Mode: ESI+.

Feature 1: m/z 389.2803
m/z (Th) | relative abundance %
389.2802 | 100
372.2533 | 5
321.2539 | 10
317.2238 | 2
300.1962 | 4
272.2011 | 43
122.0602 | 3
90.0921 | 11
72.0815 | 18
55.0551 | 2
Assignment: [M+H]+ of C23H36N2O3; best candidate, uncertain: o-Hydroxyfinasteride, CC(C)(CO)NC(=O)C1CCC2C3CCC4NC(=O)C=CC4(C)C3CCC12C. Likely class: Steroids and steroid derivatives. tR 4.3 min.
Chance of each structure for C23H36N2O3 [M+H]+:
  o-Hydroxyfinasteride, CC(C)(CO)NC(=O)C1CCC2C3CCC4NC(=O)C=CC4(C)C3CCC12C 0.53
  CC(C)(CO)NC(=O)C1=CC2(C)C(CCC3C4CCCC4(C)CCC32)NC1=O 0.10
  not listed 0.37

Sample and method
Organism or sample type: Homo sapiens
Mass spectrometer: Q Exactive
Method: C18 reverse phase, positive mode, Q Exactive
Extract: methanol-water (4:1)
Material: blood plasma
Clinical group: Alzheimer's disease or chronic illness
Dataset: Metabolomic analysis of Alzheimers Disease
